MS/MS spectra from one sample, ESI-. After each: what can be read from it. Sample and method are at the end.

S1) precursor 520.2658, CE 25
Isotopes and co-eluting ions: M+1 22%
196.0383	2
202.0252	2
202.0379	4
202.0500	8	C11H8NO3-
202.0788	100
202.1012	9
202.1074	4
202.1139	3
202.8871	2
255.2333	17	C16H31O2-
256.2367	2
452.2792	12
453.2840	2
520.2678	2	C22H44NNaO9P- (precursor)
Result: A weak lead: LPE 16:0, C21H44NO7P, [M-H+HCOONa]-. This ion alone may not settle the call. RT 21.9 min.

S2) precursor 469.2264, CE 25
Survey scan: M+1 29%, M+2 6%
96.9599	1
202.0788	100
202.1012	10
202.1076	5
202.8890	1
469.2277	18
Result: Probably not a sample metabolite as such: magnesium adduct ion, MgC18H36N3O8Na-. RT 23.8 min.

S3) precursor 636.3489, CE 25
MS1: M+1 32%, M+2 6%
112.9853	30	C2H2NaO4-
201.0707	1
202.0199	2
202.0499	8	C11H8NO3-
202.0788	100
202.1012	11
202.1143	3
202.8891	3
Result: Best ion formula, uncertain: C28H56NNaO11P-. This ion alone may not settle the call. RT 24.7 min.

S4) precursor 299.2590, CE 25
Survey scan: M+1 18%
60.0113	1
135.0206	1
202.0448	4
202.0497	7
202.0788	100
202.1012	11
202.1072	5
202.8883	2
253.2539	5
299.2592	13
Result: Ion formula C18H35O3-; adduct and structure open. Some main peaks are unassigned, so the spectrum may be mixed. RT 29.3 min.

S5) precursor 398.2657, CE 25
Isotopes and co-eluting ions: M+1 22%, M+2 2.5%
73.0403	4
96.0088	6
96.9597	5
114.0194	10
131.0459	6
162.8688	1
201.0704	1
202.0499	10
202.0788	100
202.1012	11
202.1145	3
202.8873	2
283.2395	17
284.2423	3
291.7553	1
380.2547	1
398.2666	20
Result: Unassigned. RT 21.4 min.

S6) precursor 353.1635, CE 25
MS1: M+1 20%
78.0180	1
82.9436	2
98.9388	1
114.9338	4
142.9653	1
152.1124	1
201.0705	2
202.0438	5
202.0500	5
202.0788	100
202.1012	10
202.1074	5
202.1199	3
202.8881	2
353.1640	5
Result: Ranked ion formulas (unconfirmed): C17H26N2O4P- 0.53. Top candidate: [M-H]- of C17H27N2O4P. RT 29.4 min.

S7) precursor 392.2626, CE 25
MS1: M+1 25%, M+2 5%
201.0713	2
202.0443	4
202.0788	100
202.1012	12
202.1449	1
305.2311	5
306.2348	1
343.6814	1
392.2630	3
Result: Ranked ion formulas (unconfirmed): C23H38NO2S- 0.40. RT 21.0 min.

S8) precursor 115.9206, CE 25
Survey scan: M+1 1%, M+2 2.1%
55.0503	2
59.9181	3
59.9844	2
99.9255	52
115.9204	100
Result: Likely inorganic or metal-containing ion. RT 29.0 min.

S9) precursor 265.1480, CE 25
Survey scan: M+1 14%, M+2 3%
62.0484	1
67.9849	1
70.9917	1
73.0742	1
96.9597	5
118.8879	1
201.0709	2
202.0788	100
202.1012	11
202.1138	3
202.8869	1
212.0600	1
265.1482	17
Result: Ion formula C12H25O4S-; adduct and structure open. Some main peaks are unassigned, so the spectrum may be mixed. RT 21.9 min.

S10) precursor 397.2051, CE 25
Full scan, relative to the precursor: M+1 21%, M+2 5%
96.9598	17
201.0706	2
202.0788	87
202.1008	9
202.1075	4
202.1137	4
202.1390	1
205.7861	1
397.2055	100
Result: Ranked ion formulas (unconfirmed): C21H33O5S- 0.36. RT 21.1 min.

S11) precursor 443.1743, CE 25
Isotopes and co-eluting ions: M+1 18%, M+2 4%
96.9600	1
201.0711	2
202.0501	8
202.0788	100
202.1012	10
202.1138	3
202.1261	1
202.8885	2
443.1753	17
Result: Ranked ion formulas (unconfirmed): C20H26F3N4O2S- 0.23. RT 23.4 min.

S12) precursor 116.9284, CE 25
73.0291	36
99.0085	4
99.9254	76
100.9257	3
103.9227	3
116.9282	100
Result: Not annotated. RT 31.5 min.

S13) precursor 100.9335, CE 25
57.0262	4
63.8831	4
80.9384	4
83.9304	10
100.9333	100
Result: Likely inorganic or metal-containing ion. RT 27.4 min.

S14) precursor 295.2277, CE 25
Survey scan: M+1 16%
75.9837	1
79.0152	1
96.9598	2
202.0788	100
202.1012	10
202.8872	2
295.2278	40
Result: Best ion formula, uncertain: C18H31O3-. Some main peaks are unassigned, so the spectrum may be mixed. RT 24.2 min.

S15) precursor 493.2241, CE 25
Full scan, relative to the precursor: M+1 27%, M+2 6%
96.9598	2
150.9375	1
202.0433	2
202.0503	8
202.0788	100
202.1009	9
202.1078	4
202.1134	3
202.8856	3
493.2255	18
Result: No annotation. RT 26.4 min.

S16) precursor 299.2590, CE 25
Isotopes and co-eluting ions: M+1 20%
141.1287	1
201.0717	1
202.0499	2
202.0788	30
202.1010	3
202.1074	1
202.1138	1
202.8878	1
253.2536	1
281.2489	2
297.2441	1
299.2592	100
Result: Ion formula C18H35O3-; adduct and structure open. RT 24.9 min.

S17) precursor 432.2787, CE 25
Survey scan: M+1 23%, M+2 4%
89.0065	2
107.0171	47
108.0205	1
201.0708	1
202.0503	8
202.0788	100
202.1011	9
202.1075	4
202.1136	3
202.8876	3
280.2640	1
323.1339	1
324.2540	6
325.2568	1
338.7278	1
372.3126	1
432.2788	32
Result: Ranked ion formulas (unconfirmed): C22H42NO5S- 0.81. Top candidate: [M-H]- of C22H43NO5S. Under C22H42NO5S-: main product ions: 324.2540 C19H34NO3-, 107.0171 C3H7O2S-. RT 25.1 min.

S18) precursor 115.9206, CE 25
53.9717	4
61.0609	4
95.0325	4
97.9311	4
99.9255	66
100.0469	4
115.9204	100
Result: Likely inorganic or metal-containing ion. RT 27.7 min.

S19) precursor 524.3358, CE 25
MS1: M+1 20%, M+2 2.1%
152.9955	2
168.0431	1
202.0318	3
202.0500	8	C11H8NO3-
202.0788	100
202.1012	10
202.1138	3
202.8881	3
224.0696	3
375.2311	1
464.3158	27
465.3194	4
524.3390	2	C25H51NO8P- (precursor)
Result: Best ion formula, uncertain: C25H51NO8P-. RT 22.8 min.

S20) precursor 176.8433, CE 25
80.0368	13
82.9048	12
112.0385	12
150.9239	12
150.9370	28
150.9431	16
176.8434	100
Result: Likely inorganic or metal-containing ion. RT 32.1 min.

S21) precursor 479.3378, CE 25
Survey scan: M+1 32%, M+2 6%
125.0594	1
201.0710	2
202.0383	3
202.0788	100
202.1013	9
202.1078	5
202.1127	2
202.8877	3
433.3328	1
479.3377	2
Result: Best ion formula, uncertain: C28H47O6-. RT 21.2 min.

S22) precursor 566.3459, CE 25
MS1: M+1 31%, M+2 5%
150.9375	1
202.0436	6
202.0788	100
202.1010	12
202.1075	5
202.1262	1
202.8891	1
224.0698	4	C7H15NO5P-
242.0794	1
281.2487	49	C18H33O2-
282.2524	6
311.3322	1
Result: Best ion formula, uncertain: C27H53NO9P-. This spectrum alone may not be enough to confirm it. RT 22.7 min.

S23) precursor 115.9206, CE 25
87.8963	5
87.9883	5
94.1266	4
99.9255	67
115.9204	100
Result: Likely inorganic or metal-containing ion. RT 32.5 min.

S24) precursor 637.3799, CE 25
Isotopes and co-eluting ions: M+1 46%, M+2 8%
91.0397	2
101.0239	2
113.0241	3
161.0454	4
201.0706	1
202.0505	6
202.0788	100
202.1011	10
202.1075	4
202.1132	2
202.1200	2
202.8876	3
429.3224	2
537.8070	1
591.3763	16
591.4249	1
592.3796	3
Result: Ranked ion formulas (unconfirmed): C32H53N4O9- 0.08. RT 21.2 min.

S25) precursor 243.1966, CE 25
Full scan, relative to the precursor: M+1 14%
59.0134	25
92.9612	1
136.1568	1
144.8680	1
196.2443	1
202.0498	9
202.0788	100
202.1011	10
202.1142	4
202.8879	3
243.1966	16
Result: Likely formula C14H28O3 ([M-H]-, ion C14H27O3-). Some main peaks are unassigned, so the spectrum may be mixed. RT 23.0 min.

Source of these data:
Organism: Homo sapiens
Instrument: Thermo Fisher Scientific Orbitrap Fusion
Study design: The study asks whether maternal vitamin D status relates to neuroactive metabolites in breast milk and in the stool of breastfed infants. Three mother-infant dyads with sufficient and three with deficient maternal serum vitamin D were compared by untargeted LC-MS/MS of milk and stool.
Sample: extract: methanol; material: infant stool; clinical group: maternal vitamin D sufficient (25-D >45 ng/mL); chromatography: Reversed phase; Phenomenex Luna C18 (100 mm x 1 mm, 3-micron, 100 angstrom Pore); sample source: Infant Stool MS Ionization
Title: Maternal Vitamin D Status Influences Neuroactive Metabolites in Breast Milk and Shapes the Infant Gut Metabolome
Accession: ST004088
